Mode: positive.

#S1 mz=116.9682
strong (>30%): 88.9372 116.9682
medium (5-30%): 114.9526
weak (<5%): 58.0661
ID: Reads as inorganic or metal-containing ion. Retention time: 15.3 min.

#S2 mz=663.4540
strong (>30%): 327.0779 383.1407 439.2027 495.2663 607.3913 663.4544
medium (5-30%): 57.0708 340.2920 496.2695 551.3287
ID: [M+H]+ of C42H63O4P; probably Tris(2,4-di-tert-butylphenyl)phosphate, CC(C)(C)c1ccc(OP(=O)(Oc2ccc(C(C)(C)C)cc2C(C)(C)C)Oc2ccc(C(C)(C)C)cc2C(C)(C)C)c(C(C)(C)C)c1 or a near isomer. Likely class: Organic phosphoric acids and derivatives. Retention time: 15.3 min.
Candidates for C42H63O4P [M+H]+, with the chance of each: Tris(2,4-di-tert-butylphenyl)phosphate, CC(C)(C)c1ccc(OP(=O)(Oc2ccc(C(C)(C)C)cc2C(C)(C)C)Oc2ccc(C(C)(C)C)cc2C(C)(C)C)c(C(C)(C)C)c1: 0.30 | tris(3,5-ditert-butylphenyl) phosphate, CC(C)(C)c1cc(OP(=O)(Oc2cc(C(C)(C)C)cc(C(C)(C)C)c2)Oc2cc(C(C)(C)C)cc(C(C)(C)C)c2)cc(C(C)(C)C)c1: 0.05 | tris[2-(2,4,4-trimethylpentan-2-yl)phenyl] phosphate, CC(C)(C)CC(C)(C)c1ccccc1OP(=O)(Oc1ccccc1C(C)(C)CC(C)(C)C)Oc1ccccc1C(C)(C)CC(C)(C)C: 0.05 | not listed: 0.60
Peaks: m/z 57.0708 C4H9+ | m/z 383.1407 C22H24O4P+ | m/z 495.2663 C30H40O4P+ | m/z 551.3287 C34H48O4P+ | m/z 607.3913 C38H56O4P+ (C4H8 lost) | m/z 663.4544 C42H64O4P+ precursor

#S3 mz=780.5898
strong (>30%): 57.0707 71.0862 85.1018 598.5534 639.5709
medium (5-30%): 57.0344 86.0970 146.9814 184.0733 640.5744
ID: Ion formula probably C45H83NO7P+. Likely class: Glycerophospholipids. Retention time: 15.3 min.
Peaks: m/z 57.0344 C3H5O+ | m/z 57.0707 C4H9+ | m/z 71.0862 C5H11+ | m/z 85.1018 C6H13+ | m/z 86.0970 C5H12N+ | m/z 184.0733 C5H15NO4P+ | m/z 639.5709 C43H75O3+

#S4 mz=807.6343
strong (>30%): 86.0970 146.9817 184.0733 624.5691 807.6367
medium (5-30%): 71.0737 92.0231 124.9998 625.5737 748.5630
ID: Ion formula probably C45H89N2NaO6P+. Retention time: 15.3 min.
Peaks: m/z 86.0970 C5H12N+ | m/z 146.9817 C2H5NaO4P+ | m/z 624.5691 C40H75NNaO2+ | m/z 748.5630 C42H80NNaO6P+ (C3H9N lost) | m/z 807.6367 C45H89N2NaO6P+ precursor

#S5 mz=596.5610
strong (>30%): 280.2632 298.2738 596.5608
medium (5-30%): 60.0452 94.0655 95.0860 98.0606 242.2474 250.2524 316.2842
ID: Ion formula probably C37H74NO4+. Retention time: 15.3 min.

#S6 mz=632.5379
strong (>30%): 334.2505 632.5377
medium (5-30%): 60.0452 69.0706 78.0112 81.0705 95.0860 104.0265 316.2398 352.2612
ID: Fragments with one fitting formula: 95.0860 C7H11+, 81.0705 C6H9+, 69.0706 C5H9+. Formula: undetermined. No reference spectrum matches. Retention time: 15.4 min.

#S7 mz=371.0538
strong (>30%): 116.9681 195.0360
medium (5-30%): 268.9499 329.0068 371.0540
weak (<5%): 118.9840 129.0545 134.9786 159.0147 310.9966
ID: Reads as metal adduct ion. Retention time: 15.4 min.

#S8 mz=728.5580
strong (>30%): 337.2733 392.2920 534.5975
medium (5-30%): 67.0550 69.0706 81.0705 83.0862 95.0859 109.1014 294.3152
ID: Ion formula C41H79NO7P+; adduct and structure open. Likely class: Glycerophospholipids. Retention time: 15.4 min.
Peaks: m/z 67.0550 C5H7+ | m/z 69.0706 C5H9+ | m/z 81.0705 C6H9+ | m/z 83.0862 C6H11+ | m/z 95.0859 C7H11+ | m/z 109.1014 C8H13+ | m/z 392.2920 C24H40O4+• | m/z 534.5975 C37H76N+

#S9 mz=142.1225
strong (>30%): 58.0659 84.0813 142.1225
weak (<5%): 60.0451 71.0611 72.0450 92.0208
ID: Ion C8H16NO+, likely [M+H]+ of C8H15NO; structure open. Retention time: 15.5 min.
Peaks: m/z 58.0659 C3H8N+ (C5H8O lost) | m/z 84.0813 C5H10N+ (C3H6O lost) | m/z 142.1225 C8H16NO+ precursor

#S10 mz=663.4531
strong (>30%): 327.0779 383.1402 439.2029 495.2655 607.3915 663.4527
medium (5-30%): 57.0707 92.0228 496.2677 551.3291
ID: Ion formula C42H64O4P+; adduct and structure open. Retention time: 15.5 min.

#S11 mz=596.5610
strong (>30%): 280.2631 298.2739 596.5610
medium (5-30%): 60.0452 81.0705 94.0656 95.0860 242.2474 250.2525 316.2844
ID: Ion formula probably C37H74NO4+. Retention time: 15.5 min.

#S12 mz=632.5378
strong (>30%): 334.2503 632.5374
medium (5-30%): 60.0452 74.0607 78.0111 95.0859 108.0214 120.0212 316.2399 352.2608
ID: Fragments with one fitting formula: 95.0859 C7H11+, 74.0607 C3H8NO+. Formula: undetermined. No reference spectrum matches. Retention time: 15.5 min.

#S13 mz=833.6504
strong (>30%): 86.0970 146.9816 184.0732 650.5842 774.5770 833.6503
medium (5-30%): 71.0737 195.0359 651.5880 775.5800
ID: Ion formula C47H91N2NaO6P+; adduct and structure open. Likely class: Sphingolipids. Retention time: 15.5 min.
Peaks: m/z 86.0970 C5H12N+ | m/z 146.9816 C2H5NaO4P+ | m/z 833.6503 C47H91N2NaO6P+ precursor

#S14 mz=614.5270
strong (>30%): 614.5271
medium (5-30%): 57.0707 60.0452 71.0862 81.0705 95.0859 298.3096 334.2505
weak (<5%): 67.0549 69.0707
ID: Fragments with one fitting formula: 95.0859 C7H11+, 81.0705 C6H9+, 71.0862 C5H11+, 67.0549 C5H7+. Formula: undetermined. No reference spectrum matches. Retention time: 15.5 min.

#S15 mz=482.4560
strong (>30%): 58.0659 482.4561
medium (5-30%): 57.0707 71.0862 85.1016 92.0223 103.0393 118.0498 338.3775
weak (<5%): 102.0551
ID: Ion formula probably C30H60NO3+. Retention time: 15.6 min.
Peaks: m/z 57.0707 C4H9+ | m/z 58.0659 C3H8N+ | m/z 71.0862 C5H11+ | m/z 85.1016 C6H13+ | m/z 102.0551 C4H8NO2+ | m/z 103.0393 C4H7O3+ | m/z 118.0498 C4H8NO3+ | m/z 482.4561 C30H60NO3+ precursor

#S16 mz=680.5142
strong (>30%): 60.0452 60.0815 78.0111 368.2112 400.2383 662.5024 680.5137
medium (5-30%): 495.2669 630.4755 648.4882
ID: Formula: undetermined. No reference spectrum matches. Retention time: 15.6 min.

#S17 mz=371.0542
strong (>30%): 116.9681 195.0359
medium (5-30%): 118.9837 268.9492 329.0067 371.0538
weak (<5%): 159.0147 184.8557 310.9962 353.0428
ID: Reads as metal adduct ion. Retention time: 15.6 min.

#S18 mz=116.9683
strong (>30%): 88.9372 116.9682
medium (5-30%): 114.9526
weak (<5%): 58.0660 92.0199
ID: Reads as inorganic or metal-containing ion. Retention time: 15.6 min.

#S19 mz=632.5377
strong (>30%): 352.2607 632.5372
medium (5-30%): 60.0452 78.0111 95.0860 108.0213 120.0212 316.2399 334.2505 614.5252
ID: Fragments with one fitting formula: 95.0860 C7H11+. Formula: undetermined. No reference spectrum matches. Retention time: 15.6 min.

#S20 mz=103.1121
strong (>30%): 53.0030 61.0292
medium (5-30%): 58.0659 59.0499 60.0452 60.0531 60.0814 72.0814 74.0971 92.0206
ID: Fragments with one fitting formula: 74.0971 C4H12N+, 72.0814 C4H10N+, 60.0814 C3H10N+, 59.0499 C3H7O+. Formula: undetermined. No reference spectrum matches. Retention time: 15.6 min.

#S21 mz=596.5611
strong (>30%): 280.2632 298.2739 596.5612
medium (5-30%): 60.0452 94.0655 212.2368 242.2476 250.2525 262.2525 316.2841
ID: Ion formula probably C37H74NO4+. Retention time: 15.6 min.

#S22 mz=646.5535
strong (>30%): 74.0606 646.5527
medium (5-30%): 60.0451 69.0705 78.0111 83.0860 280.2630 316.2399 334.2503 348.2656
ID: Fragments with one fitting formula: 83.0860 C6H11+, 74.0606 C3H8NO+, 69.0705 C5H9+. Formula: undetermined. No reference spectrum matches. Retention time: 15.7 min.

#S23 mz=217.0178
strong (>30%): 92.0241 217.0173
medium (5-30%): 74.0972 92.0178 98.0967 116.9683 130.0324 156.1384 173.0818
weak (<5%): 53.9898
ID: Formula: undetermined. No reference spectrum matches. Retention time: 15.7 min.

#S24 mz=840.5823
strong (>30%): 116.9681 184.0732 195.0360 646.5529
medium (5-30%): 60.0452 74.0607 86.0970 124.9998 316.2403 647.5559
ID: Fragments with one fitting formula: 86.0970 C5H12N+, 74.0607 C3H8NO+. Formula: undetermined. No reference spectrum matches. Retention time: 15.7 min.

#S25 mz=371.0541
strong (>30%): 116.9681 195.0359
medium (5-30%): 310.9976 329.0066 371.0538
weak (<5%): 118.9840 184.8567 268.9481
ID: Reads as metal adduct ion. Retention time: 15.7 min.

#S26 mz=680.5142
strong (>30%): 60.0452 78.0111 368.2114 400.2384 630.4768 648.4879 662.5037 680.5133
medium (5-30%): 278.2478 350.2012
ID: Formula: undetermined. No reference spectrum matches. Retention time: 15.7 min.

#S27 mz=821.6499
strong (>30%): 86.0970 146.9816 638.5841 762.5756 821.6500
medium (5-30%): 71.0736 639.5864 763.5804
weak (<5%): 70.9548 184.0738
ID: Ion formula C46H91N2NaO6P+; adduct and structure open. Retention time: 15.7 min.

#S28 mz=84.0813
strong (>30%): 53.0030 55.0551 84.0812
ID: Ion formula probably C5H10N+. Retention time: 15.8 min.
Peaks: m/z 55.0551 C4H7+ (CH3N lost) | m/z 84.0812 C5H10N+ precursor

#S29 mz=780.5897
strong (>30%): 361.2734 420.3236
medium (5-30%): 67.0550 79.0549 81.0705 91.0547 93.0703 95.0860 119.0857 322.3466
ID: Ion formula C45H83NO7P+; adduct and structure open. Likely class: Glycerophospholipids. Retention time: 15.8 min.
Peaks: m/z 67.0550 C5H7+ | m/z 79.0549 C6H7+ | m/z 81.0705 C6H9+ | m/z 91.0547 C7H7+ | m/z 93.0703 C7H9+ | m/z 95.0860 C7H11+ | m/z 119.0857 C9H11+ | m/z 420.3236 C26H44O4+•

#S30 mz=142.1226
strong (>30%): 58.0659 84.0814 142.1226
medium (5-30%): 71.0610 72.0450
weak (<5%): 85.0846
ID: Ion C8H16NO+, likely [M+H]+ of C8H15NO; structure open. Retention time: 15.8 min.
Peaks: m/z 58.0659 C3H8N+ (C5H8O lost) | m/z 72.0450 C3H6NO+ (C5H10 lost) | m/z 84.0814 C5H10N+ (C3H6O lost) | m/z 142.1226 C8H16NO+ precursor

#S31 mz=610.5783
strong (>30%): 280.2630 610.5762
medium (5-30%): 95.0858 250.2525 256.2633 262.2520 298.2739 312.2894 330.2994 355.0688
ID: Ion formula probably C38H76NO4+. Retention time: 15.8 min.

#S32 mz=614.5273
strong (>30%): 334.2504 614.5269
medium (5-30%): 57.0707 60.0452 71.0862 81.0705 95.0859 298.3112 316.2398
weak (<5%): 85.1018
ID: Fragments with one fitting formula: 95.0859 C7H11+, 85.1018 C6H13+, 81.0705 C6H9+, 71.0862 C5H11+. Formula: undetermined. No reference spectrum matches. Retention time: 15.8 min.

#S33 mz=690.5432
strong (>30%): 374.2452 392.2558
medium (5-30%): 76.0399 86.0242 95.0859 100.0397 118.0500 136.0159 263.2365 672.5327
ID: Fragments with one fitting formula: 118.0500 C4H8NO3+, 100.0397 C4H6NO2+, 95.0859 C7H11+, 86.0242 C3H4NO2+, 76.0399 C2H6NO2+. Formula: undetermined. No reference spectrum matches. Retention time: 15.8 min.

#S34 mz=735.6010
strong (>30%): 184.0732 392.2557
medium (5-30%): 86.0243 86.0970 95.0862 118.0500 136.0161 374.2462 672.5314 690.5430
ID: Fragments with one fitting formula: 118.0500 C4H8NO3+, 95.0862 C7H11+, 86.0970 C5H12N+, 86.0243 C3H4NO2+. Tentative formulas, best first: C40H84N2O7P+, score 0.37. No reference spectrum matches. Retention time: 15.9 min.

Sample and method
Organism or sample type: Homo sapiens
MS platform: Q-Exactive MS
Study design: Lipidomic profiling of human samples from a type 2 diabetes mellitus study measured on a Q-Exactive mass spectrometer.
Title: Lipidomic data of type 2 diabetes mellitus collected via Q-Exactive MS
Keywords: metabolomics
